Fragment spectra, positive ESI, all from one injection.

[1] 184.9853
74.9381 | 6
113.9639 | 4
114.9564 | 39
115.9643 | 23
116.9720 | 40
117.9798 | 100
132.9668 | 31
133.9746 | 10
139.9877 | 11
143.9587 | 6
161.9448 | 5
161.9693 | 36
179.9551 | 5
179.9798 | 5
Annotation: Likely inorganic or metal-containing ion. Elutes at 0.1 min.

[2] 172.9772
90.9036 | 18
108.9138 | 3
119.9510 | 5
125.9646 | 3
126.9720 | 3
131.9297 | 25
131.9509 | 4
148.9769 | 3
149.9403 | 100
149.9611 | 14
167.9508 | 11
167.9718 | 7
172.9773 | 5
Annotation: Likely inorganic or metal-containing ion. Elutes at 0.1 min.

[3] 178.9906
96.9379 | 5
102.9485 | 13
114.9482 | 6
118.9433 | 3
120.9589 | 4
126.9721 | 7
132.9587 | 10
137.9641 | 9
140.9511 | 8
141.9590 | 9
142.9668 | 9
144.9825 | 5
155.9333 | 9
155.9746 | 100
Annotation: Likely inorganic or metal-containing ion. Elutes at 0.2 min.

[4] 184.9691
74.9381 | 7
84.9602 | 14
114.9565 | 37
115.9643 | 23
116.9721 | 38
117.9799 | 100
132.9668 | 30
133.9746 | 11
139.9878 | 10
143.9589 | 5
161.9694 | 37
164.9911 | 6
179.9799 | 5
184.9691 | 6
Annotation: Likely inorganic or metal-containing ion. Elutes at 0.5 min.

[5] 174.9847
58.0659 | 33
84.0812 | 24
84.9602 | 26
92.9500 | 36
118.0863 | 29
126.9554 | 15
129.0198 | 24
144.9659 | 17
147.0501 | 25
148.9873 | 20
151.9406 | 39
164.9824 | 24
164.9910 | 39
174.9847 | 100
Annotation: No confident formula. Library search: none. Elutes at 0.5 min.

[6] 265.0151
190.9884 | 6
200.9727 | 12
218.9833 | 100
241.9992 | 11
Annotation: Likely metal adduct ion. Elutes at 0.5 min.

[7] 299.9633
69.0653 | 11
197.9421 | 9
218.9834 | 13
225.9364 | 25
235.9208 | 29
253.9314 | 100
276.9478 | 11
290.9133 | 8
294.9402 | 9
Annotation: Likely inorganic or metal-containing ion. Elutes at 0.5 min.

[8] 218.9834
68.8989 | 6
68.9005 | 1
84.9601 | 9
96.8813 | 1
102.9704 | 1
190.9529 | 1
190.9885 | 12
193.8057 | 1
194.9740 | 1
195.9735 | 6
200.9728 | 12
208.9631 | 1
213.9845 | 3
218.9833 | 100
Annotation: Likely inorganic or metal-containing ion. Elutes at 0.5 min.

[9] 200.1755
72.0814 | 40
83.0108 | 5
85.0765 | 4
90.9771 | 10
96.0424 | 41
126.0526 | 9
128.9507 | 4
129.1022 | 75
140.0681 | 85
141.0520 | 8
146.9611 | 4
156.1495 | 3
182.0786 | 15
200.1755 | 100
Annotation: Tentative composition C10H22N3O+. Elutes at 0.6 min.

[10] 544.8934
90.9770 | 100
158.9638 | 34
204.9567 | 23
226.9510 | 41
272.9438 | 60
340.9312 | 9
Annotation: Likely inorganic or metal-containing ion. Elutes at 0.6 min.

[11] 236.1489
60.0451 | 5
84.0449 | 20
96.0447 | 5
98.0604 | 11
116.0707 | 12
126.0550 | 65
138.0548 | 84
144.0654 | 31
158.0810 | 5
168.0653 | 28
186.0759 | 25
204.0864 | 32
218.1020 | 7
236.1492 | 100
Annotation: Low-mass fragments fit 116.0707 C5H10NO2+. No confident formula. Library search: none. Elutes at 0.6 min.

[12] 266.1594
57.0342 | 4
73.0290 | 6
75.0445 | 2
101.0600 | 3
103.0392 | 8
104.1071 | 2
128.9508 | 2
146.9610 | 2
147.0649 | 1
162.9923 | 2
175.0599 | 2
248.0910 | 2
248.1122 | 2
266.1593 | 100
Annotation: Tentative composition C11H24NO6+. Elutes at 0.7 min.
Peak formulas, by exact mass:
  266.1593 C11H24NO6+ (precursor)
  147.0649 C6H11O4+
  104.1071 C5H14NO+
  103.0392 C4H7O3+
  101.0600 C5H9O2+
  75.0445 C3H7O2+
  73.0290 C3H5O2+
  57.0342 C3H5O+

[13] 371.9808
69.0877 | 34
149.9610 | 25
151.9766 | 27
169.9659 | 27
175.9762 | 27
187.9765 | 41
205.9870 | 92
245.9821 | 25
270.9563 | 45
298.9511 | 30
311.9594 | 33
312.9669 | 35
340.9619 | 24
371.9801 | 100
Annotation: Likely inorganic or metal-containing ion. Elutes at 0.8 min.

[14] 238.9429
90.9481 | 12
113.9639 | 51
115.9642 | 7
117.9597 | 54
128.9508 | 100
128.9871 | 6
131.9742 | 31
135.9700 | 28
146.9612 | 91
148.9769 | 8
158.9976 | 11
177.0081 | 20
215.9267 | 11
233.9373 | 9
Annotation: Likely inorganic or metal-containing ion. Elutes at 0.8 min.

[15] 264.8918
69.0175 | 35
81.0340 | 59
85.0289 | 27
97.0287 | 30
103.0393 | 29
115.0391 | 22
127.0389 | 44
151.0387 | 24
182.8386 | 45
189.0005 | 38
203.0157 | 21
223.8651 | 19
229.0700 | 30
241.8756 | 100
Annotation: No confident formula. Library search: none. Elutes at 0.8 min.

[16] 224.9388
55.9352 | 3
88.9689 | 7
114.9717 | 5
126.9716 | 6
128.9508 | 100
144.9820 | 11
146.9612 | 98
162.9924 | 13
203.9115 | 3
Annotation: Likely inorganic or metal-containing ion. Elutes at 0.8 min.

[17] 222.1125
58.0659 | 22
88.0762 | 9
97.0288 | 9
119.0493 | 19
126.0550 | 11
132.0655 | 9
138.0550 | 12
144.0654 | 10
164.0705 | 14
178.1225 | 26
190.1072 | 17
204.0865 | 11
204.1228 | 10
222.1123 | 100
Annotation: Tentative composition C12H16NO3+. Elutes at 0.8 min.
Peak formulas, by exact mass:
  222.1123 C12H16NO3+ (precursor)
  178.1225 C11H16NO+ (CO2 lost)
  164.0705 C9H10NO2+ (C3H6O lost)
  144.0654 C6H10NO3+ (C6H6 lost)
  138.0550 C7H8NO2+ (C5H8O lost)
  132.0655 C5H10NO3+ (C7H6 lost)
  126.0550 C6H8NO2+ (C6H8O lost)
  119.0493 C8H7O+
  97.0288 C5H5O2+
  88.0762 C4H10NO+
  58.0659 C3H8N+

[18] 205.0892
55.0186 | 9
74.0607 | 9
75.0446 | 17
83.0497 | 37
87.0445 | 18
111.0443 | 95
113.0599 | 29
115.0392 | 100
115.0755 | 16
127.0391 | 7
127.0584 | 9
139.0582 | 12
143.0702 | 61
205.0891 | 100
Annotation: Tentative composition C9H17O3S+. Elutes at 0.9 min.
Structure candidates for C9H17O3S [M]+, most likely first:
  COC(=O)CCC(=O)CC[S+](C)C (in silico) 0.14
  none of these 0.86
Peak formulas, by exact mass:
  205.0891 C9H17O3S+ (precursor)
  143.0702 C7H11O3+ (C2H6S lost)
  139.0582 C8H11S+ (CH6O3 lost)
  127.0584 C7H11S+ (C2H6O3 lost)
  127.0391 C6H7O3+ (C3H10S lost)
  115.0755 C6H11O2+ (C3H6OS lost)
  115.0392 C5H7O3+ (C4H10S lost)
  113.0599 C6H9O2+ (C3H8OS lost)
  111.0443 C6H7O2+ (C3H10OS lost)
  87.0445 C4H7O2+
  83.0497 C5H7O+
  75.0446 C3H7O2+
  55.0186 C3H3O+

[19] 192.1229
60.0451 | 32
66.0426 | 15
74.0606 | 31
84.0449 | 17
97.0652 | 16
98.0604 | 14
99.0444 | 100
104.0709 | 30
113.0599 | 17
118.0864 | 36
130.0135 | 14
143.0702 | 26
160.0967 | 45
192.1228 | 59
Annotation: Likely formula C8H17NO4 ([M+H]+, ion C8H18NO4+). Elutes at 0.9 min.
Peak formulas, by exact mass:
  192.1228 C8H18NO4+ (precursor)
  160.0967 C7H14NO3+ (CH4O lost)
  143.0702 C7H11O3+ (CH7NO lost)
  118.0864 C5H12NO2+ (C3H6O2 lost)
  113.0599 C6H9O2+ (C2H9NO2 lost)
  104.0709 C4H10NO2+ (C4H8O2 lost)
  99.0444 C5H7O2+ (C3H11NO2 lost)
  98.0604 C5H8NO+ (C3H10O3 lost)
  97.0652 C6H9O+ (C2H9NO3 lost)
  84.0449 C4H6NO+
  74.0606 C3H8NO+
  60.0451 C2H6NO+

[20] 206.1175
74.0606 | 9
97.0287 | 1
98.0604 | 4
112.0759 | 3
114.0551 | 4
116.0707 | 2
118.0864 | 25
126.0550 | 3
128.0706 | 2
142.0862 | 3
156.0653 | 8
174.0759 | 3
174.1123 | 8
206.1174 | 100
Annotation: Tentative composition C12H16NO2+. Elutes at 1.0 min.
Peak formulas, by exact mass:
  206.1174 C12H16NO2+ (precursor)
  142.0862 C7H12NO2+ (C5H4 lost)
  128.0706 C6H10NO2+ (C6H6 lost)
  126.0550 C6H8NO2+ (C6H8 lost)
  118.0864 C5H12NO2+ (C7H4 lost)
  116.0707 C5H10NO2+ (C7H6 lost)
  114.0551 C5H8NO2+ (C7H8 lost)
  112.0759 C6H10NO+ (C6H6O lost)
  98.0604 C5H8NO+
  97.0287 C5H5O2+
  74.0606 C3H8NO+

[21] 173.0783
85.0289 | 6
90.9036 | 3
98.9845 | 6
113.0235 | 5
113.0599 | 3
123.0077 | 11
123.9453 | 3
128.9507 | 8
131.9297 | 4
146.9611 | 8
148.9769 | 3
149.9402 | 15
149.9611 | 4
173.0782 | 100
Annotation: Likely inorganic or metal-containing ion. A better scan would help confirm this. Elutes at 1.1 min.

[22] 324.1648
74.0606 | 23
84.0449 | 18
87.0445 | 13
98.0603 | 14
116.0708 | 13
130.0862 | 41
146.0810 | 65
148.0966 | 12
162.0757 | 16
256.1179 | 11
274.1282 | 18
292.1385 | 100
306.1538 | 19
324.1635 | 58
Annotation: Neutral losses: CH4O to 292.1385. Low-mass fragments fit 130.0862 C6H12NO2+, 116.0708 C5H10NO2+, 98.0603 C5H8NO+, 87.0445 C4H7O2+, 84.0449 C4H6NO+, 74.0606 C3H8NO+. Possible markers: 84.0449 (glutamate or glutamine fragment). No confident formula. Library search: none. Elutes at 1.1 min.

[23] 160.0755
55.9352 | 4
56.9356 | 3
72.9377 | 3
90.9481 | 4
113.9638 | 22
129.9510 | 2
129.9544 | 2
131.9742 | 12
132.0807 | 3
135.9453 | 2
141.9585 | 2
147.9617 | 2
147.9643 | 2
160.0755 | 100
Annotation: Tentative composition C10H10NO+. This spectrum alone may not be enough to confirm it. Elutes at 1.1 min.

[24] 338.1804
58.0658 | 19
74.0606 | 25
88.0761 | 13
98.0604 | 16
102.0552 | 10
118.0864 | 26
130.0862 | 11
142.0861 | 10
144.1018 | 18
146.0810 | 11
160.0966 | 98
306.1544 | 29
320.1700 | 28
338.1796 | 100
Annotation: Neutral losses: H2O to 320.1700, CH4O to 306.1544. Low-mass fragments fit 144.1018 C7H14NO2+, 142.0861 C7H12NO2+, 130.0862 C6H12NO2+, 118.0864 C5H12NO2+, 102.0552 C4H8NO2+, 98.0604 C5H8NO+, 88.0761 C4H10NO+, 74.0606 C3H8NO+. No confident formula. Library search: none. Elutes at 1.1 min.

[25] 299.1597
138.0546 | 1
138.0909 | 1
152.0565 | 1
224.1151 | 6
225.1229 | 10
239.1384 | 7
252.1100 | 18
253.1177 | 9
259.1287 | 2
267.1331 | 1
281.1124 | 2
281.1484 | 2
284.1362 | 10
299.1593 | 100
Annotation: Likely formula C14H22N2O5 ([M+H]+, ion C14H23N2O5+). Elutes at 1.2 min.

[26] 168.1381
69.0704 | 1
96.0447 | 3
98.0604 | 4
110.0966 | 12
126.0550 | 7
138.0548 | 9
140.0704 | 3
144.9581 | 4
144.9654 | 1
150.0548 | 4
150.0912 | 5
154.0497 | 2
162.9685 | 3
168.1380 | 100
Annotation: Tentative composition C10H18NO+. Elutes at 1.2 min.

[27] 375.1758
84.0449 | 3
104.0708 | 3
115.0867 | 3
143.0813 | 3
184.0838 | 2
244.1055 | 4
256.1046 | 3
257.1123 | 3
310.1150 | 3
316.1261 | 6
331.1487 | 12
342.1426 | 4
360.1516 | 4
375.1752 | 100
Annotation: Likely formula C16H26N2O8 ([M+H]+, ion C16H27N2O8+). Elutes at 1.3 min.

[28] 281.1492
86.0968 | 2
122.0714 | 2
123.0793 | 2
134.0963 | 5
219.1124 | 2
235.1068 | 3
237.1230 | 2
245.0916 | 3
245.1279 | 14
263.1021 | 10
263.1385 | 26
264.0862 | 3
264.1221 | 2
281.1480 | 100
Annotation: Neutral losses: H2O to 263.1385, 2 H2O to 245.1279. Low-mass fragments fit 134.0963 C9H12N+, 122.0714 C6H8N3+, 86.0968 C5H12N+. No confident formula. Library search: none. Elutes at 1.4 min.

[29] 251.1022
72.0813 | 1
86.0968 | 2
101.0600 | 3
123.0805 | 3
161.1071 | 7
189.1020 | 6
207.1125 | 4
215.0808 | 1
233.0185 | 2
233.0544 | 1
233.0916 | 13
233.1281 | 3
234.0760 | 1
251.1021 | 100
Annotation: Composition C12H15N2O4+; not identified further. Elutes at 1.4 min.
Peak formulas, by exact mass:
  251.1021 C12H15N2O4+ (precursor)
  234.0760 C12H12NO4+ (NH3 lost)
  207.1125 C11H15N2O2+ (CO2 lost)
  189.1020 C11H13N2O+ (CH2O3 lost)
  161.1071 C10H13N2+ (C2H2O4 lost)
  123.0805 C8H11O+
  101.0600 C5H9O2+
  72.0813 C4H10N+

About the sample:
Source given for the study: environmental samples
Instrument: QExactive+
Study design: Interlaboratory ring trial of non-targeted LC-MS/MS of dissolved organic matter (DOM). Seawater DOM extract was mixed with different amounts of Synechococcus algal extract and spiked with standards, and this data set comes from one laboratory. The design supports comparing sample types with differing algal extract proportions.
Sample: material: seawater DOM extract (SPE PPL) mixed with algal extract; treatment: DOM plus medium algal extract (15 ug)
Study: DOM LCMS Interlab Ring Trial - Lab 9
Keywords: Interlab DOM LCMS ring trial
